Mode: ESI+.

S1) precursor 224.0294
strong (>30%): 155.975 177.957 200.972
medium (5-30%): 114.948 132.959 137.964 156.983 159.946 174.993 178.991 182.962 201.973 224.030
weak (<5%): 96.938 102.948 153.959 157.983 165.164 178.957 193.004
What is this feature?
Likely inorganic or metal-containing ion. Confidence 0.80. RT = 7.7 min

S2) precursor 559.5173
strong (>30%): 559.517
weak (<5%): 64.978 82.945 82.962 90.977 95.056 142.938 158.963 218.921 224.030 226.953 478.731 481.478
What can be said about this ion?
Ion formula C34H68N2NaO2+; adduct and structure open. This ion alone may not settle the call. RT = 7.7 min

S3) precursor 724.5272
strong (>30%): 67.055 [C5H7+] 79.054 [C6H7+] 81.070 [C6H9+] 87.044 [C4H7O2+] 91.054 [C7H7+] 93.070 [C7H9+] 95.086 [C7H11+] 120.966 121.101 [C9H13+] 164.008 266.283 [C18H36N+] 361.274 [C23H37O3+] 364.261 [C18H39NO4P+]
medium (5-30%): 57.034 [C3H5O+] 59.050 [C3H7O+] 69.070 [C5H9+] 83.086 [C6H11+] 97.065 [C6H9O+] 97.101 [C7H13+] 105.070 [C8H9+] 107.086 [C8H11+] 109.101 [C8H13+] 119.086 [C9H11+] 133.101 [C10H13+] 135.116 [C10H15+] 203.180 [C15H23+] 279.267 [C19H35O+] 542.489
Best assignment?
Probably PE O-36:5, C41H74NO7P, as [M+H]+. This scan alone may not settle the call. Confidence 0.77. RT = 7.7 min

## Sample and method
Sample origin: Homo sapiens
Instrument: Q Exactive
Study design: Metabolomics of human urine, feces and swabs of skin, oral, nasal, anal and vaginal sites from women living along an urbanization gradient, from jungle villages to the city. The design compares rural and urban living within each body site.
Material: urine
Method: C18 positive ESI, Q Exactive
Clinical group: healthy
Extract: methanol
Data set: Amerindians UrbanizationGradient
Accession: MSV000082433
